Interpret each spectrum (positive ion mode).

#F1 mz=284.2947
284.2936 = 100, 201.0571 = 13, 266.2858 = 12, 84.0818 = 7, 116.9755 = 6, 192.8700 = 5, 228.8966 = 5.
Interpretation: Likely formula C18H37NO ([M+H]+, ion C18H38NO+). Eluted at 587 s.

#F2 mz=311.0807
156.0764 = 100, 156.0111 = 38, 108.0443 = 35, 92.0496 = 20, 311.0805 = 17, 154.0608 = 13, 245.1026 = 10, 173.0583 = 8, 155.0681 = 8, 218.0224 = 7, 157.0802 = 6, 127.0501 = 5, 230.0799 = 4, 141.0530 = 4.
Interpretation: [M+H]+ of C12H14N4O4S, probably Sulfadimethoxine, COc1cc(NS(=O)(=O)c2ccc(N)cc2)nc(OC)n1. Class: Benzene and substituted derivatives. Eluted at 263 s.
Peak formulas, by exact mass: m/z 92.0496 C6H6N+ (piece *c1ccc(N)cc1); m/z 108.0443 C6H6NO+; m/z 127.0501 C5H7N2O2+; m/z 154.0608 C6H8N3O2+ (piece *Nc1cc(OC)nc(OC)n1); m/z 156.0111 C6H6NO2S+ (piece *S(=O)(=O)c1ccc(N)cc1); m/z 156.0764 C6H10N3O2+ (piece *Nc1cc(OC)nc(OC)n1); m/z 218.0224 C6H8N3O4S+ (piece *S(=O)(=O)Nc1cc(OC)nc(OC)n1); m/z 245.1026 C12H13N4O2+ (loss of H2O2S); m/z 311.0805 C12H15N4O4S+ (precursor)
Possible structures for C12H14N4O4S [M+H]+ (probability): Sulfadimethoxine, COc1cc(NS(=O)(=O)c2ccc(N)cc2)nc(OC)n1, p=0.79; sulphamoprine, COc1cc(OC)nc(NS(=O)(=O)c2ccc(N)cc2)n1, p=0.09; Sulfadoxine, COc1ncnc(NS(=O)(=O)c2ccc(N)cc2)c1OC, p=0.05; not listed, p=0.07

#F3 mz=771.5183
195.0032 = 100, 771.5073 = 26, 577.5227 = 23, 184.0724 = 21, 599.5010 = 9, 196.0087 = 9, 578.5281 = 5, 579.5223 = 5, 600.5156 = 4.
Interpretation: Likely formula C40H77O10P ([M+Na]+, ion C40H77NaO10P+). Eluted at 556 s.
Peak formulas, by exact mass: m/z 195.0032 C3H9NaO6P+; m/z 577.5227 C37H69O4+; m/z 771.5073 C40H77NaO10P+ (precursor)

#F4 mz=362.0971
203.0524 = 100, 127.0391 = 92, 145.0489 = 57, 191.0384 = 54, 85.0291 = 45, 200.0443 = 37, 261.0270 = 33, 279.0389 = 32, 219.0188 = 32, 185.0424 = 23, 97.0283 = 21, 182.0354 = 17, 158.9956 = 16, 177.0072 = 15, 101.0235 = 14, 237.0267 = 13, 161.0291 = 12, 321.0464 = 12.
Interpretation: Precursor loses C6H10O5 to 200.0443, C6H12O6 to 182.0354. Fragments with one fitting formula: 101.0235 C4H5O3+, 85.0291 C4H5O2+. Eluted at 21 s.

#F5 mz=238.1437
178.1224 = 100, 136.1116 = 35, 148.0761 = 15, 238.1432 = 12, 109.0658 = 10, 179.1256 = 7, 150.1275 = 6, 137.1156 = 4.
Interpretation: Likely formula C13H19NO3 ([M+H]+, ion C13H20NO3+). Eluted at 325 s.
Peak formulas, by exact mass: m/z 109.0658 C7H9O+; m/z 136.1116 C9H14N+; m/z 148.0761 C9H10NO+ (loss of C4H10O2); m/z 150.1275 C10H16N+ (loss of C3H4O3); m/z 178.1224 C11H16NO+ (loss of C2H4O2); m/z 238.1432 C13H20NO3+ (precursor)

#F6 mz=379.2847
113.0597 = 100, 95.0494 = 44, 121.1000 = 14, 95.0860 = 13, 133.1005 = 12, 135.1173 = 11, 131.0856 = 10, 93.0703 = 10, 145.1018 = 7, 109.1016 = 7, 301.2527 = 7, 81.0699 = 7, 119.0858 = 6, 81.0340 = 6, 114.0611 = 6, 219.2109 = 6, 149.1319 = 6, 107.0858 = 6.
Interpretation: Likely formula C23H38O4 ([M+H]+, ion C23H39O4+). Eluted at 508 s.
Peak formulas, by exact mass: m/z 81.0340 C5H5O+; m/z 81.0699 C6H9+; m/z 93.0703 C7H9+; m/z 95.0494 C6H7O+; m/z 95.0860 C7H11+; m/z 107.0858 C8H11+; m/z 109.1016 C8H13+; m/z 113.0597 C6H9O2+; m/z 119.0858 C9H11+; m/z 121.1000 C9H13+; m/z 131.0856 C10H11+; m/z 133.1005 C10H13+; m/z 135.1173 C10H15+; m/z 145.1018 C11H13+; m/z 149.1319 C11H17+; m/z 219.2109 C16H27+; m/z 301.2527 C21H33O+ (loss of C2H6O3)
Possible structures for C23H38O4 [M+H]+ (probability): Persenone A, CCCCCC=CCC=CCCCCCC=CC(=O)CC(O)COC(C)=O, p=0.49; not listed, p=0.51

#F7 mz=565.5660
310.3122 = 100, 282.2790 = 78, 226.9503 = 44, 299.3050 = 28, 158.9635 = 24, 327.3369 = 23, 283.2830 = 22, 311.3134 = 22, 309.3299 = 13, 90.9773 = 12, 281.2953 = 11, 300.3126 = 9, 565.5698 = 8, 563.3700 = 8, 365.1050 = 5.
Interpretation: [M+H]+ of C36H72N2O2; a weak lead is N-[2-(hexadecanoylamino)ethyl]octadecanamide, CCCCCCCCCCCCCCCCCC(=O)NCCNC(=O)CCCCCCCCCCCCCCC or something close to it. Eluted at 788 s.
Peak formulas, by exact mass: m/z 281.2953 C18H37N2+; m/z 282.2790 C18H36NO+; m/z 299.3050 C18H39N2O+; m/z 310.3122 C20H40NO+; m/z 327.3369 C20H43N2O+; m/z 565.5698 C36H73N2O2+ (precursor)
Possible structures for C36H72N2O2 [M+H]+ (probability): N-[2-(hexadecanoylamino)ethyl]octadecanamide, CCCCCCCCCCCCCCCCCC(=O)NCCNC(=O)CCCCCCCCCCCCCCC, p=0.62; not listed, p=0.38

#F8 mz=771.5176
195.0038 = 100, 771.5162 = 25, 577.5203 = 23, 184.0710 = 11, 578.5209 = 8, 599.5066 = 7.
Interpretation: Likely formula C40H77O10P ([M+Na]+, ion C40H77NaO10P+). Class: Glycerophospholipids. Eluted at 594 s.
Peak formulas, by exact mass: m/z 599.5066 C39H67O4+; m/z 771.5162 C40H77NaO10P+ (precursor)

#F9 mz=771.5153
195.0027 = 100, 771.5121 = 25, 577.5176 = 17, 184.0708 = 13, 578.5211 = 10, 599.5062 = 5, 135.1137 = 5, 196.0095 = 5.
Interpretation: Likely formula C40H77O10P ([M+Na]+, ion C40H77NaO10P+). Class: Glycerophospholipids. Eluted at 615 s.
Peak formulas, by exact mass: m/z 195.0027 C3H9NaO6P+; m/z 599.5062 C39H67O4+; m/z 771.5121 C40H77NaO10P+ (precursor)

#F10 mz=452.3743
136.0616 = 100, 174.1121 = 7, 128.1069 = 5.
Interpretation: Candidate ion formulas, none certain: C27H50NO4+ 0.73. If C27H50NO4+: peaks explained: 174.1121 C8H16NO3+, 136.0616 C4H10NO4+, 128.1069 C7H14NO+. Eluted at 446 s.

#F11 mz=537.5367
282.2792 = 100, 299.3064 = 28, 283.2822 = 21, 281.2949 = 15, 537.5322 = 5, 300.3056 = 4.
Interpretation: [M+H]+ of C34H68N2O2; a weak lead is N-[2-(hexadecanoylamino)ethyl]hexadecanamide, CCCCCCCCCCCCCCCC(=O)NCCNC(=O)CCCCCCCCCCCCCCC or something close to it. Class: Fatty Acyls. Eluted at 718 s.
Peak formulas, by exact mass: m/z 281.2949 C18H37N2+; m/z 282.2792 C18H36NO+; m/z 299.3064 C18H39N2O+; m/z 537.5322 C34H69N2O2+ (precursor)
Possible structures for C34H68N2O2 [M+H]+ (probability): N-[2-(hexadecanoylamino)ethyl]hexadecanamide, CCCCCCCCCCCCCCCC(=O)NCCNC(=O)CCCCCCCCCCCCCCC, p=0.68; not listed, p=0.32

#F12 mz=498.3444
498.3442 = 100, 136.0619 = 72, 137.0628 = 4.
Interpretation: Tentative composition C28H44N5O3+. Eluted at 479 s.
Peak formulas, by exact mass: m/z 136.0619 C5H6N5+; m/z 498.3442 C28H44N5O3+ (precursor)

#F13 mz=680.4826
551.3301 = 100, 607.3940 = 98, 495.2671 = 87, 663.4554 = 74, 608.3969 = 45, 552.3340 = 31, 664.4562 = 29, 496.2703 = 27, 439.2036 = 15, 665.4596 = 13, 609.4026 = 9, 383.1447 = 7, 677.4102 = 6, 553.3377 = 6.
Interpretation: [M+NH4]+ of C42H63O4P, probably Tris(2,4-di-tert-butylphenyl)phosphate, CC(C)(C)c1ccc(OP(=O)(Oc2ccc(C(C)(C)C)cc2C(C)(C)C)Oc2ccc(C(C)(C)C)cc2C(C)(C)C)c(C(C)(C)C)c1. Eluted at 709 s.
Peak formulas, by exact mass: m/z 439.2036 C26H32O4P+; m/z 495.2671 C30H40O4P+; m/z 551.3301 C34H48O4P+; m/z 607.3940 C38H56O4P+ (loss of C4H11N); m/z 663.4554 C42H64O4P+ (loss of NH3)
Possible structures for C42H63O4P [M+NH4]+ (probability): Tris(2,4-di-tert-butylphenyl)phosphate, CC(C)(C)c1ccc(OP(=O)(Oc2ccc(C(C)(C)C)cc2C(C)(C)C)Oc2ccc(C(C)(C)C)cc2C(C)(C)C)c(C(C)(C)C)c1, p=0.80; not listed, p=0.20

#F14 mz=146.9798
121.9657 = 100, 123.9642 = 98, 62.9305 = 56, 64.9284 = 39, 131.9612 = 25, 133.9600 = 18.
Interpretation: Reads as inorganic or metal-containing ion. Eluted at 789 s.

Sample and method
Instrument: maXis
This injection: method: C18 RP-UHPLC, maXis Impact, positive LC-MS/MS; run type: blank
Data set: GFOP - Food - Plate13 complex
Keywords: Global FoodOmics, GFOP, food, complex foods, metabolome, microbiome
Repository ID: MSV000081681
